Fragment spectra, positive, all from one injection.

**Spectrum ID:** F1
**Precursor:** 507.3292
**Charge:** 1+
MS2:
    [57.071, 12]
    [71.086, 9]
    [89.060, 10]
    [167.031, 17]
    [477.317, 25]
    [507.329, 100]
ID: Ion formula probably C27H48NaO7+. This scan alone may not settle the call. (p = 0.80). It comes off at 6.4 min.
Peak formulas, by exact mass: 507.329 precursor; 167.031 C6H8NaO4+; 71.086 C5H11+; 57.071 C4H9+

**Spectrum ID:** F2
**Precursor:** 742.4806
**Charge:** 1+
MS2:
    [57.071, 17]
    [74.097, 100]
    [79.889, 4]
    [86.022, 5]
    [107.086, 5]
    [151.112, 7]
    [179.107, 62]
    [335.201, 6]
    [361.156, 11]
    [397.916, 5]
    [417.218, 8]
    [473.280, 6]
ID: By mass alone: 151.112 C10H15O+, 107.086 C8H11+. No formula scored well. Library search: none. It comes off at 6.4 min.

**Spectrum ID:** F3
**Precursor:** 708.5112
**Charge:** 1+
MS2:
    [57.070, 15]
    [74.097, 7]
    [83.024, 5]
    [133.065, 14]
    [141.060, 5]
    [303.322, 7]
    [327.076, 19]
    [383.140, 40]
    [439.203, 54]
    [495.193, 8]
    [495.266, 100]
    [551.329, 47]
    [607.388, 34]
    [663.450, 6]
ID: By mass alone: 133.065 C9H9O+, 74.097 C4H12N+, 57.070 C4H9+. No formula scored well. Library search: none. It comes off at 6.5 min.

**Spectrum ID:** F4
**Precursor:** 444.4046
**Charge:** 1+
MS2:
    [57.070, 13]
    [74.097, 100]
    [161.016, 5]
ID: Ion formula probably C26H54NO4+. Likely class: Glycerolipids. (p = 0.81). It comes off at 6.5 min.
Peak formulas, by exact mass: 74.097 C4H12N+; 57.070 C4H9+
Chance of each structure for C26H53NO4 [M+H]+: (1-hydroxy-3-octadecoxypropan-2-yl) N-butylcarbamate, CCCCCCCCCCCCCCCCCCOCC(CO)OC(=O)NCCCC, p=0.05; none of these, p=0.95

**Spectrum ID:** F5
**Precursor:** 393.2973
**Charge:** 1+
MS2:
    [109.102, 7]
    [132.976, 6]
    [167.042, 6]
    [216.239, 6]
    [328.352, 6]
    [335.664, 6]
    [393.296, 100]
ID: The ion is C22H42NaO4+. This scan alone may not settle the call. It comes off at 6.5 min.

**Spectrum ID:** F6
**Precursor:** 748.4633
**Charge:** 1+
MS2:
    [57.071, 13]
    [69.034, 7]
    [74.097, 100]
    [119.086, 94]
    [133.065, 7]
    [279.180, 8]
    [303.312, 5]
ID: By mass alone: 119.086 C9H11+, 74.097 C4H12N+, 69.034 C4H5O+. No formula scored well. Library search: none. It comes off at 6.5 min.

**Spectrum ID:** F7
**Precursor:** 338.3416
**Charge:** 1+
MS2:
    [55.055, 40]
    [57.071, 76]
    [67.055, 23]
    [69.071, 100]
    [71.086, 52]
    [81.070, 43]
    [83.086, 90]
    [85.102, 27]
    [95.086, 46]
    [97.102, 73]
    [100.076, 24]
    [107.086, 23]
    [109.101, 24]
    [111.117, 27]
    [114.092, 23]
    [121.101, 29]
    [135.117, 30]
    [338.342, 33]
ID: Ion C22H44NO+, likely [M+H]+ of C22H43NO; structure open. Likely class: Fatty Acyls. (p = 0.93). It comes off at 6.5 min.
Peak formulas, by exact mass: 338.342 precursor; 135.117 C10H15+; 121.101 C9H13+; 114.092 C6H12NO+; 111.117 C8H15+; 109.101 C8H13+; 107.086 C8H11+; 100.076 C5H10NO+; 97.102 C7H13+; 95.086 C7H11+; 85.102 C6H13+; 83.086 C6H11+; 81.070 C6H9+; 71.086 C5H11+; 69.071 C5H9+; 67.055 C5H7+; 57.071 C4H9+; 55.055 C4H7+

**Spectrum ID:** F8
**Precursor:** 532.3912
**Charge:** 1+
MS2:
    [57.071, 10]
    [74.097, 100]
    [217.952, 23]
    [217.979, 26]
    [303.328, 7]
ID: The ion is C32H55NO3P+. Likely class: Benzene and substituted derivatives. This scan alone may not settle the call. (p = 0.90). It comes off at 6.5 min.
Peak formulas, by exact mass: 57.071 C4H9+

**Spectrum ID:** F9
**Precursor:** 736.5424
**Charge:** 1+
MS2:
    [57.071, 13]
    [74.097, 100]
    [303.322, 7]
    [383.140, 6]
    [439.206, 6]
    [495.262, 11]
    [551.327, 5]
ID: Ion formula probably C51H71NNaO+. This scan alone may not settle the call. (p = 0.86). It comes off at 6.5 min.
Peak formulas, by exact mass: 383.140 C27H20NaO+; 74.097 C4H12N+; 57.071 C4H9+

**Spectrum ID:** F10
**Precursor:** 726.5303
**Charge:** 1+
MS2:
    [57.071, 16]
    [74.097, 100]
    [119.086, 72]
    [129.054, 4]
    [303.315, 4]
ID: Formula candidates: C44H72NO7+ (61% of fragment height). The first would be C44H71NO7 as [M+H]+. If C44H72NO7+: fragments: 129.054 C6H9O3+, 119.086 C9H11+, 74.097 C4H12N+, 57.071 C4H9+. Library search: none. It comes off at 6.8 min.

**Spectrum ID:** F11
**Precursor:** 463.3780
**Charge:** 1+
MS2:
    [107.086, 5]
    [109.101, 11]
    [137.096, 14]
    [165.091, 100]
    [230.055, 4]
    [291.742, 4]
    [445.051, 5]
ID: Ion C29H51O4+, likely [M+H]+ of C29H50O4; structure open. (p = 0.75). It comes off at 6.9 min.
Peak formulas, by exact mass: 165.091 C10H13O2+; 137.096 C9H13O+; 109.101 C8H13+; 107.086 C8H11+
Chance of each structure for C29H50O4 [M+H]+: Cc1c(C)c2c(c(C)c1O)CCC(C)(CCCC(C)CCCC(C)(O)CCCC(C)(C)O)O2, p=0.48; Cc1c(C)c2c(c(C)c1O)CCC(C)(CCCC(C)CC(O)CC(C)CCCC(C)(C)O)O2, p=0.04; none of these, p=0.48

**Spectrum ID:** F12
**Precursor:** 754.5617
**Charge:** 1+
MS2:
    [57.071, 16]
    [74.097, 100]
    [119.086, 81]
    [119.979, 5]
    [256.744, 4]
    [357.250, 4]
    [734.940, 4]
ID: Formula candidates: C46H76NO7+ (61% of fragment height). The first would be C46H75NO7 as [M+H]+. If C46H76NO7+: main product ions: 119.086 C9H11+, 74.097 C4H12N+, 57.071 C4H9+. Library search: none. It comes off at 7.1 min.

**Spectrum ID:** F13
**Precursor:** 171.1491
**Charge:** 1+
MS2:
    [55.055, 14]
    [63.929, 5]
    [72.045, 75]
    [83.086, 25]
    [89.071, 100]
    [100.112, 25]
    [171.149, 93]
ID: Ion C9H19N2O+, likely [M+H]+ of C9H18N2O; structure open. (p = 0.89). It comes off at 7.2 min.
Peak formulas, by exact mass: 171.149 precursor; 100.112 C6H14N+ loss of C3H5NO; 89.071 C3H9N2O+ loss of C6H10; 83.086 C6H11+ loss of C3H8N2O; 72.045 C3H6NO+ loss of C6H13N; 55.055 C4H7+
Chance of each structure for C9H18N2O [M+H]+: 3-Cyclohexyl-1,1-dimethylurea, CN(C)C(=O)NC1CCCCC1, p=0.28; none of these, p=0.72

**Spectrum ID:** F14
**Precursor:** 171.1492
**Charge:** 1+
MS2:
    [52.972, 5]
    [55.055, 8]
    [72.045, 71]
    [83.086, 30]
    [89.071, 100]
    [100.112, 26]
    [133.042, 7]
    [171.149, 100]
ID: Ion C9H19N2O+, likely [M+H]+ of C9H18N2O; structure open. (p = 0.89). It comes off at 7.6 min.
Peak formulas, by exact mass: 171.149 precursor; 100.112 C6H14N+ loss of C3H5NO; 89.071 C3H9N2O+ loss of C6H10; 83.086 C6H11+ loss of C3H8N2O; 72.045 C3H6NO+ loss of C6H13N; 55.055 C4H7+
Chance of each structure for C9H18N2O [M+H]+: 3-Cyclohexyl-1,1-dimethylurea, CN(C)C(=O)NC1CCCCC1, p=0.28; none of these, p=0.72

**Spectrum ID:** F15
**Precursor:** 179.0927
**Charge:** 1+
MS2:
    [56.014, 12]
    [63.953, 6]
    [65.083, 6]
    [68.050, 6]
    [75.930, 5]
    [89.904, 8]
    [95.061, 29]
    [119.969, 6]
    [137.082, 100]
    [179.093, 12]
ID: Ion C8H11N4O+, likely [M+H]+ of C8H10N4O; structure open. (p = 0.88). It comes off at 7.9 min.
Peak formulas, by exact mass: 179.093 precursor; 137.082 C6H9N4+ loss of C2H2O; 95.061 C5H7N2+ loss of C3H4N2O; 68.050 C4H6N+; 56.014 C2H2NO+

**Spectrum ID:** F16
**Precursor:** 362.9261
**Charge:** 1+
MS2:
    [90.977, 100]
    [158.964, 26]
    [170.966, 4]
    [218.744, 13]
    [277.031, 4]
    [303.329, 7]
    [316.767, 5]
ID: Reads as inorganic or metal-containing ion. (p = 0.65). It comes off at 8.1 min.

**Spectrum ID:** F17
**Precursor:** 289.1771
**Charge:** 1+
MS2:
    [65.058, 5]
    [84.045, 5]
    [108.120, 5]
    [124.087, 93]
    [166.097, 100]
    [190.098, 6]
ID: Ion C14H21N6O+, likely [M+H]+ of C14H20N6O; structure open. (p = 0.88). It comes off at 8.1 min.
Peak formulas, by exact mass: 190.098 C10H12N3O+ loss of C4H9N3; 166.097 C8H12N3O+; 124.087 C6H10N3+; 84.045 C4H6NO+

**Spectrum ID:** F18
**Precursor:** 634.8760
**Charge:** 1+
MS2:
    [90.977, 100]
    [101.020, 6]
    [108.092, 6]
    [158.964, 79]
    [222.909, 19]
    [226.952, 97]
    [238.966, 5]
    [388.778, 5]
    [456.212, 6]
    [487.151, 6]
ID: Reads as inorganic or metal-containing ion. (p = 0.80). It comes off at 8.1 min.

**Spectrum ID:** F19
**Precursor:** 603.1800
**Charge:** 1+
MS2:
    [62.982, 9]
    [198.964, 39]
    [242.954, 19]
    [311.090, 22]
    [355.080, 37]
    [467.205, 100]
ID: Formula candidates: C22H36ClN2O15+ (87% of fragment height). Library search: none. It comes off at 8.1 min.

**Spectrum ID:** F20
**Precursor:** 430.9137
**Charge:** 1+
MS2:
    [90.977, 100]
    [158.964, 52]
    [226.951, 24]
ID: Likely salt cluster ion: C6H6O12Na7+. (p = 0.84). It comes off at 8.1 min.

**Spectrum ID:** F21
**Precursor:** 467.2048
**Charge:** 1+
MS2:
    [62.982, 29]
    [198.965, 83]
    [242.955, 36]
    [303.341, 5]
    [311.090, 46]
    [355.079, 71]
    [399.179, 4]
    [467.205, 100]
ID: Formula candidates: C20H36O10P+ (67% of fragment height). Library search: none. It comes off at 8.2 min.

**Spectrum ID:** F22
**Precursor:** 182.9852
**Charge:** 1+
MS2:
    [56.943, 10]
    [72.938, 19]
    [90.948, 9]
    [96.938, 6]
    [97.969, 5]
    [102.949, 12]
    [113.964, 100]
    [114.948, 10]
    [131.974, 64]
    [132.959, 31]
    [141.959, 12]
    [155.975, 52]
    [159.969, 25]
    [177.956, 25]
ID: Reads as inorganic or metal-containing ion. (p = 0.80). It comes off at 8.2 min.

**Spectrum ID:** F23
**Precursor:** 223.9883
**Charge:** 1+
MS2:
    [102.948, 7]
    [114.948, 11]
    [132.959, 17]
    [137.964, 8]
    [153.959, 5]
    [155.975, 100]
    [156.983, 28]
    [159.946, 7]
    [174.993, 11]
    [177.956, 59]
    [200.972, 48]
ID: Reads as inorganic or metal-containing ion. (p = 0.80). It comes off at 8.2 min.

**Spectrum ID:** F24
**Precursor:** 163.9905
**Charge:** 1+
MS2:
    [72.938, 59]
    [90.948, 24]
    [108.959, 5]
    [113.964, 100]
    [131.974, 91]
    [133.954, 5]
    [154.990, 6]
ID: Reads as inorganic or metal-containing ion. (p = 0.80). It comes off at 8.2 min.

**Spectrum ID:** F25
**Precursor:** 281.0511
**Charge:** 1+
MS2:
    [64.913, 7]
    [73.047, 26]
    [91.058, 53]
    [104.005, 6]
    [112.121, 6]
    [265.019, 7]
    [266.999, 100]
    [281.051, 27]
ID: Reads as siloxane background ion. (p = 0.95). It comes off at 8.2 min.

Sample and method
Listed for the study as a whole: Botrytis cinerea, Bacillus subtilis
Instrument: Q Exactive HF
Preparation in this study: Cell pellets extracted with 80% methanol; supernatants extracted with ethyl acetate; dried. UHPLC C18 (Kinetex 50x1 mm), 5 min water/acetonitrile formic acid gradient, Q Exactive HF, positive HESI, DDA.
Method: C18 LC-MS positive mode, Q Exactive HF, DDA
Title: Botrytis-Bacillus - Interaction
